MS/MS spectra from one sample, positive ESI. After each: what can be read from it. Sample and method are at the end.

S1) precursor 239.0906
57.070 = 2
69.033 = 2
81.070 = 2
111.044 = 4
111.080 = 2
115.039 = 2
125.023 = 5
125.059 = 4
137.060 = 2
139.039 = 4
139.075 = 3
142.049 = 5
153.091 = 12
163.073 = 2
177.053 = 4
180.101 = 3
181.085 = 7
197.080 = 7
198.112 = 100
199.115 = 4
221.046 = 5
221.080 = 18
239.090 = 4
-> C12H15O5+; most likely C12H14O5 as [M+H]+. No structure assigned. Much of the strong signal is not assigned to this ion. It comes off at 1.9 min.

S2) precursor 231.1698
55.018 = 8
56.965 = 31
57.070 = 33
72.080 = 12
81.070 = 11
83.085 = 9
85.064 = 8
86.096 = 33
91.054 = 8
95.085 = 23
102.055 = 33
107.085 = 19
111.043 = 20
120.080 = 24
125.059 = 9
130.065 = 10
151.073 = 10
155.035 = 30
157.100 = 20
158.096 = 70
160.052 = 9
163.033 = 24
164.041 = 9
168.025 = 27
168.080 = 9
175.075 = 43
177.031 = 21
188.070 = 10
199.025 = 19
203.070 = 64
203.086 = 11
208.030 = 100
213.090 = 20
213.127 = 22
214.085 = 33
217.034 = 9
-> Ion formula probably C11H23N2O3+. A better scan would help confirm this. It comes off at 1.9 min.

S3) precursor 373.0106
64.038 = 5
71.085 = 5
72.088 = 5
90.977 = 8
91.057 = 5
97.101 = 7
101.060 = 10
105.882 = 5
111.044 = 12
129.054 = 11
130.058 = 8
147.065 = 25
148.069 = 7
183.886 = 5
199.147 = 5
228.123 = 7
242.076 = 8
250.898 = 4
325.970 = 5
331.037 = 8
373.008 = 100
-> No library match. No confident formula. Small ions: 147.065 C6H11O4+, 129.054 C6H9O3+, 111.044 C6H7O2+, 101.060 C5H9O2+, 97.101 C7H13+, 71.085 C5H11+. It comes off at 1.9 min.

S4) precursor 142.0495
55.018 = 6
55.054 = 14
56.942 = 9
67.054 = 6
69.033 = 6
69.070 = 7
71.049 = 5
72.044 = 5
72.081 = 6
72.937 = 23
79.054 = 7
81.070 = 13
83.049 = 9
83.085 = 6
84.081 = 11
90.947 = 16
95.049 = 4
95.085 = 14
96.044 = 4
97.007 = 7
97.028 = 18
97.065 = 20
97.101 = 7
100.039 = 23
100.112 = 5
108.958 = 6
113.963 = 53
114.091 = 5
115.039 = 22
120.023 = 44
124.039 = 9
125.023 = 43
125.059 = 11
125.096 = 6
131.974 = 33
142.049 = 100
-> Composition C6H8NO3+; not identified further. A better scan would help confirm this. It comes off at 1.9 min.

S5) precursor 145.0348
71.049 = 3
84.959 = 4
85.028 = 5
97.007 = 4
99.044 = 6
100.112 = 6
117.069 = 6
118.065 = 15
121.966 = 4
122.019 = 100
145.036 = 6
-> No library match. No confident formula. Small ions: 99.044 C5H7O2+. It comes off at 1.9 min.

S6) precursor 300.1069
57.070 = 9 <C4H9+>
62.060 = 7 <C2H8NO+>
67.054 = 6 <C5H7+>
69.034 = 12 <C4H5O+>
69.070 = 8 <C5H9+>
71.085 = 9 <C5H11+>
81.070 = 13 <C6H9+>
83.085 = 9 <C6H11+>
85.028 = 47 <C4H5O2+>
89.060 = 8 <C4H9O2+>
95.085 = 12 <C7H11+>
97.028 = 12 <C5H5O2+>
97.101 = 9 <C7H13+>
109.101 = 7 <C8H13+>
116.070 = 7 <C5H10NO2+>
120.044 = 100 <C7H6NO+>
123.117 = 6 <C9H15+>
127.039 = 14 <C6H7O3+>
130.065 = 22 <C9H8N+>
134.060 = 8 <C8H8NO+>
138.055 = 61 <C7H8NO2+>
156.101 = 26 <C8H14NO2+>
162.054 = 12 <C9H8NO2+>
178.042 = 9
180.038 = 8
180.065 = 6 <C9H10NO3+>
198.054 = 24 <C12H8NO2+>
246.075 = 8 <C13H12NO4+ (3 H2O lost)>
257.024 = 3
258.027 = 7
259.021 = 31
259.058 = 22
260.004 = 5
264.087 = 12 <C13H14NO5+ (2 H2O lost)>
272.080 = 8
273.091 = 9
-> Tentatively O=C(O)c1ccccc1NC1OC(CO)C(O)C(O)C1O or a related isomer (C13H17NO7, [M+H]+). Estimated probability 0.52. It comes off at 1.9 min.
Structure candidates for C13H17NO7 [M+H]+, most likely first: O=C(O)c1ccccc1NC1OC(CO)C(O)C(O)C1O 35%; anthraniloyl-O-glucose, Nc1ccccc1C(=O)OC1OC(CO)C(O)C(O)C1O 6%; 2-[(3,4,5,6-tetrahydroxy-2-oxohexyl)amino]benzoic acid, O=C(O)c1ccccc1NCC(=O)C(O)C(O)C(O)CO 4%; not listed 55%

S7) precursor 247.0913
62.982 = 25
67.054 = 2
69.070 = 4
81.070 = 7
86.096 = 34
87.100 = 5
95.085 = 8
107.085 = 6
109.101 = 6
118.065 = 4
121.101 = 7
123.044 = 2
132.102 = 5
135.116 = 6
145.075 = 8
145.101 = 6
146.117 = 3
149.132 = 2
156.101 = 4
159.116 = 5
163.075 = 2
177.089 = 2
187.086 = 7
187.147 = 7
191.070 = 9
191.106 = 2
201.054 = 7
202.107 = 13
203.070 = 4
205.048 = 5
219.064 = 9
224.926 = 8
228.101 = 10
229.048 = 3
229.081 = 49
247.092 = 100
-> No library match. No confident formula. Losses from the precursor: H2O to 229.081. Small ions: 159.116 C12H15+, 145.101 C11H13+, 132.102 C6H14NO2+, 121.101 C9H13+, 118.065 C8H8N+, 107.085 C8H11+, 95.085 C7H11+, 86.096 C5H12N+, 81.070 C6H9+, 69.070 C5H9+. Possible markers: 86.096 (leucine or isoleucine immonium). It comes off at 1.9 min.

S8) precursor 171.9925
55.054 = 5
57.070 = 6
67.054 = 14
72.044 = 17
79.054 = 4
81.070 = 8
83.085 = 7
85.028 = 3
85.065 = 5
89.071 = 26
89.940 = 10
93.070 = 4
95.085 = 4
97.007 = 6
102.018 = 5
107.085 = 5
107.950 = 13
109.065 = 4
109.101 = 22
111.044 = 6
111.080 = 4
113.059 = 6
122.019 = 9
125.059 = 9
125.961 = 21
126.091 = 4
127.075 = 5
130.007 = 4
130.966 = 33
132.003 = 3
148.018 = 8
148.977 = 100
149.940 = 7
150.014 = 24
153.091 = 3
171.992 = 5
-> Likely inorganic or metal-containing ion. Estimated probability 0.80. It comes off at 1.9 min.

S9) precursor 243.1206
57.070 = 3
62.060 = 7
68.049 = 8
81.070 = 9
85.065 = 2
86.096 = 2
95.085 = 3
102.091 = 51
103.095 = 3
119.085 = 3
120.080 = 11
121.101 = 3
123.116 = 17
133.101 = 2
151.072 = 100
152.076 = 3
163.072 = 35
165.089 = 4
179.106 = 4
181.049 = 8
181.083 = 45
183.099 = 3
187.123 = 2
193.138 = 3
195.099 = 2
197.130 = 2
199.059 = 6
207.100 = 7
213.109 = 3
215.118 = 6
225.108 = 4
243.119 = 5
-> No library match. No confident formula. Small ions: 123.116 C9H15+, 120.080 C8H10N+, 102.091 C5H12NO+, 81.070 C6H9+, 68.049 C4H6N+, 62.060 C2H8NO+. It comes off at 1.9 min.

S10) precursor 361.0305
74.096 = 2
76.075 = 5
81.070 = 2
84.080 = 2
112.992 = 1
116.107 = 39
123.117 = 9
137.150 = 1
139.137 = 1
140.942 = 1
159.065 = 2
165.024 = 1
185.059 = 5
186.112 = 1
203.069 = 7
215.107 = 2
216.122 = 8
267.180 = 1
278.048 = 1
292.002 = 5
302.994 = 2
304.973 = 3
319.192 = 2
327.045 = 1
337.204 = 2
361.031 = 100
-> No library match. No confident formula. Small ions: 123.117 C9H15+, 116.107 C6H14NO+, 84.080 C5H10N+, 81.070 C6H9+, 76.075 C3H10NO+, 74.096 C4H12N+. It comes off at 1.9 min.

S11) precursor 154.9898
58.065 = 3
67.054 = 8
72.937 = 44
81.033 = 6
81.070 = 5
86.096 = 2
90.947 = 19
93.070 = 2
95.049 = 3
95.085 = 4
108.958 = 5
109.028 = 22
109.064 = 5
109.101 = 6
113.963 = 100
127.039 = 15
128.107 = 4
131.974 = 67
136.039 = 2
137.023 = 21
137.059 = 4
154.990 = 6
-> Reads as iron adduct ion (FeC4H7N2O+). Estimated probability 0.93. It comes off at 1.9 min.

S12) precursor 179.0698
56.965 = 5
57.070 = 4
58.065 = 5
91.054 = 5 <C7H7+ (C3H4O3 lost)>
94.065 = 14
95.049 = 3
95.085 = 2
105.070 = 11 <C8H9+ (C2H2O3 lost)>
109.065 = 4
116.001 = 2
118.065 = 3
119.049 = 14 <C8H7O+ (C2H4O2 lost)>
119.085 = 3
120.044 = 19
121.064 = 9 <C8H9O+ (C2H2O2 lost)>
124.039 = 2
132.044 = 8
132.080 = 16
133.064 = 53 <C9H9O+ (CH2O2 lost)>
133.100 = 2
134.068 = 3
135.044 = 2
136.075 = 4
137.059 = 6 <C8H9O2+ (C2H2O lost)>
138.055 = 7
138.091 = 3
149.059 = 100 <C9H9O2+ (CH2O lost)>
150.063 = 6
150.091 = 5
151.075 = 3
157.056 = 3
160.075 = 49
161.059 = 14 <C10H9O2+ (H2O lost)>
161.079 = 11
162.054 = 5
179.070 = 14 <precursor>
-> C10H11O3+; most likely C10H10O3 as [M+H]+. No structure assigned. Estimated probability 0.81. It comes off at 1.9 min.

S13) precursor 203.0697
102.091 = 2
121.101 = 2
129.070 = 4 <C10H9+ (C2H2O3 lost)>
144.080 = 4
157.064 = 24 <C11H9O+ (CH2O2 lost)>
175.075 = 2
185.059 = 100 <C12H9O2+ (H2O lost)>
186.063 = 7
203.070 = 23 <precursor>
-> C12H11O3+; most likely C12H10O3 as [M+H]+. No structure assigned. Estimated probability 0.88. It comes off at 2.0 min.

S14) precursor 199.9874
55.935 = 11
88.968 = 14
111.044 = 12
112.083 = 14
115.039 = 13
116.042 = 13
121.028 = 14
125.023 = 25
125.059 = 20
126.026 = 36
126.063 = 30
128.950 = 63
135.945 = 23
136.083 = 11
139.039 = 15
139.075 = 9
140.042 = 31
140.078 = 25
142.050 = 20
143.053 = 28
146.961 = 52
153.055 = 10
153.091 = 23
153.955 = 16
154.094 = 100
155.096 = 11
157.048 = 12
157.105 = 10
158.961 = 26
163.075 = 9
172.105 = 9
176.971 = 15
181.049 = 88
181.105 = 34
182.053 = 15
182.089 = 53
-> Reads as iron adduct ion (FeC5H8N2O3+). A better scan would help confirm this. Estimated probability 0.92. It comes off at 2.0 min.

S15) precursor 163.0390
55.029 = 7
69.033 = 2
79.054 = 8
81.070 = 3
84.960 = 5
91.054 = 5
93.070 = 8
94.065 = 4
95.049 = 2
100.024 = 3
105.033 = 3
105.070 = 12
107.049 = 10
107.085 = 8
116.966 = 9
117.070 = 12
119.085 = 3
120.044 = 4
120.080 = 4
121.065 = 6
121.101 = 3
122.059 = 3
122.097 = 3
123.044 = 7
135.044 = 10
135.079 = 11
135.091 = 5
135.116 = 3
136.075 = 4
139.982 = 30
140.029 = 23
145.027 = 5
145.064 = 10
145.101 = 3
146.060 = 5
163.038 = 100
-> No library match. No confident formula. Losses from the precursor: CO to 135.044. Small ions: 123.044 C7H7O2+, 107.049 C7H7O+, 91.054 C7H7+, 69.033 C4H5O+, 55.029 C2H3N2+. Possible markers: 91.054 (benzyl or tropylium). It comes off at 2.0 min.

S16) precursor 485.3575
50.911 = 3
63.015 = 3
69.984 = 3
102.091 = 100 <C5H12NO+>
123.116 = 5 <C9H15+>
128.107 = 4 <C7H14NO+>
184.169 = 4 <C11H22NO+ (*C1CC(C)(C)N(CCO)C(C)(C)C1)>
217.043 = 3
218.008 = 3
233.806 = 3
302.196 = 6 <C15H28NO5+ (*OC(=O)CCC(=O)OC1CC(C)(C)N(CCO)C(C)(C)C1)>
380.768 = 4
485.357 = 51 <precursor>
-> [M+H]+ of C26H48N2O6, probably CC1(C)CC(OC(=O)CCC(=O)OC2CC(C)(C)N(CCO)C(C)(C)C2)CC(C)(C)N1CCO. Likely class: Piperidines. Estimated probability 0.71. It comes off at 2.0 min.
Structure candidates for C26H48N2O6 [M+H]+, most likely first: CC1(C)CC(OC(=O)CCC(=O)OC2CC(C)(C)N(CCO)C(C)(C)C2)CC(C)(C)N1CCO 71%; CCON1C(C)(C)CC(OC(=O)CCC(=O)OC2CC(C)(C)N(OCC)C(C)(C)C2)CC1(C)C 4%; not listed 25%

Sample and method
Organism or sample type: Alternaria
Acquired on: Q Exactive
Run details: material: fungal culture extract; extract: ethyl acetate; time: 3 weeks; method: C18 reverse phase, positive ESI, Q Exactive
Project: Chemical and Genetic Fungal Diversity
Keywords: LCMS, ALTERNARIA
